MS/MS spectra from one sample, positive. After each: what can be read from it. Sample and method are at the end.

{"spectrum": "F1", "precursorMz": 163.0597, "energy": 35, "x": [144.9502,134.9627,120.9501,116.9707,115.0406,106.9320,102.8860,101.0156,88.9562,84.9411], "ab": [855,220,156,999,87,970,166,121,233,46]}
Tentative composition C6H11O5+. This scan alone may not settle the call. Some main peaks are unassigned, so the spectrum may be mixed. RT = 20.1 min

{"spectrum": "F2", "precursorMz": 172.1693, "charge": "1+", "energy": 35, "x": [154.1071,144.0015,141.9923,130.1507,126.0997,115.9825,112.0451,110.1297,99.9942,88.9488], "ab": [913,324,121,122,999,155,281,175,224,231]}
Tentative composition C10H22NO+. This scan alone may not settle the call. Some main peaks are unassigned, so the spectrum may be mixed. RT = 20.2 min

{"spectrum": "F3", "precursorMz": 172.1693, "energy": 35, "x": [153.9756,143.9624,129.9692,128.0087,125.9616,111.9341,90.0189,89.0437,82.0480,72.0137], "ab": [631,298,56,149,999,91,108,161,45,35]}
Tentative composition C10H22NO+. Some main peaks are unassigned, so the spectrum may be mixed. The spectrum may be mixed. RT = 20.3 min

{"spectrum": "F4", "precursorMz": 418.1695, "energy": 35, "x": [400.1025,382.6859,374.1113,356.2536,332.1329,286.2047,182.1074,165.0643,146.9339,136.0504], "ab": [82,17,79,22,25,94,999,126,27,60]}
Unknown. RT = 20.6 min

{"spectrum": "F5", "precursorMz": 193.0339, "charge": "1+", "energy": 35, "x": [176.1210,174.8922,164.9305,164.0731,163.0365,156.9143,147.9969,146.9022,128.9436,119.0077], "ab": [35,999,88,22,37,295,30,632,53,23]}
Likely inorganic or metal-containing ion. Confidence 0.65. The spectrum may be mixed. RT = 20.7 min

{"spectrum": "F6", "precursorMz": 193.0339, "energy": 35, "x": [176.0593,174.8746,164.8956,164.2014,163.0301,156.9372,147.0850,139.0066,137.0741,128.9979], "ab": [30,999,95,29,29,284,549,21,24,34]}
Likely inorganic or metal-containing ion. This scan alone may not settle the call. Confidence 0.78. RT = 20.8 min

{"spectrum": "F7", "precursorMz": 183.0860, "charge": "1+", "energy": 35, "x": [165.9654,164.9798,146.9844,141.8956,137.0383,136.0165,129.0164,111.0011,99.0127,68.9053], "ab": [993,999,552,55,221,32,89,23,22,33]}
Tentative composition C6H15O6+. This scan alone may not settle the call. Some main peaks are unassigned, so the spectrum may be mixed. The spectrum may be mixed. RT = 20.8 min

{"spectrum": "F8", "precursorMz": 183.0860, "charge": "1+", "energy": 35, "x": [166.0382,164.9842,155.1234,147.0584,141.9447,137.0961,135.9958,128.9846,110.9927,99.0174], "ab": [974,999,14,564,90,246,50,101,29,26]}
Tentative composition C6H15O6+. This scan alone may not settle the call. Some main peaks are unassigned, so the spectrum may be mixed. The spectrum may be mixed. RT = 20.9 min

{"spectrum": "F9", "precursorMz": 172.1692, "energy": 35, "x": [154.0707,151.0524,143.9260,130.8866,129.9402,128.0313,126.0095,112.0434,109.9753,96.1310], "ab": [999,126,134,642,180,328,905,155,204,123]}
Tentative composition C10H22NO+. This scan alone may not settle the call. Some main peaks are unassigned, so the spectrum may be mixed. The spectrum may be mixed. RT = 21.2 min

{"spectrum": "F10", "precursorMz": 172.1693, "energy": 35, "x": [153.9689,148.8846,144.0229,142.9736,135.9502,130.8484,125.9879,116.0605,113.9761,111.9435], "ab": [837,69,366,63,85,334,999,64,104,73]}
Tentative composition C10H22NO+. This scan alone may not settle the call. Some main peaks are unassigned, so the spectrum may be mixed. The spectrum may be mixed. RT = 21.2 min

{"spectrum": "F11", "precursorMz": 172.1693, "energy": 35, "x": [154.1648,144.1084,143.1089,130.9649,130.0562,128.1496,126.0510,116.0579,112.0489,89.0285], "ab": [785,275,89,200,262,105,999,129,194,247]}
Tentative composition C10H22NO+. Some main peaks are unassigned, so the spectrum may be mixed. RT = 21.7 min

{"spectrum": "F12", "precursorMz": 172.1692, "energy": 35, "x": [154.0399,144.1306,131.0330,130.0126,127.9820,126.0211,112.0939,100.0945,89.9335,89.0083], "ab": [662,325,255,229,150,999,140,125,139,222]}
Tentative composition C10H22NO+. Some main peaks are unassigned, so the spectrum may be mixed. RT = 21.8 min

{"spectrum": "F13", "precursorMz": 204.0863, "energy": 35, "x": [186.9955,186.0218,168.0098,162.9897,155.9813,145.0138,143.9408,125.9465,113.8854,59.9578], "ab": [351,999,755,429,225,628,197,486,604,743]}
Precursor loses C3H9N to 145.0138. RT = 22.3 min

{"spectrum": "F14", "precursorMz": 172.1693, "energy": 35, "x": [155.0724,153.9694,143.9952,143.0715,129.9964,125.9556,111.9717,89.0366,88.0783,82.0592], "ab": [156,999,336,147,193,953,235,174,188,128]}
Tentative composition C10H22NO+. Some main peaks are unassigned, so the spectrum may be mixed. The spectrum may be mixed. RT = 22.4 min

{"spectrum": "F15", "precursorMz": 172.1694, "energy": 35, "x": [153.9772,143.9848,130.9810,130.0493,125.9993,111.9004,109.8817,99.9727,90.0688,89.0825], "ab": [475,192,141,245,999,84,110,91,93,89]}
Tentative composition C10H22NO+. Some main peaks are unassigned, so the spectrum may be mixed. RT = 22.4 min

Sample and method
Listed for the study as a whole: Petroselinum crispum, blank sample
MS platform: LTQ-FT (Thermo Fisher Scientific)
Run details: tissue: shoot; cultivar: Paramount; treatment: greenhouse grown; organism: Petroselinum crispum
Title: LC-MS analysis of parsley
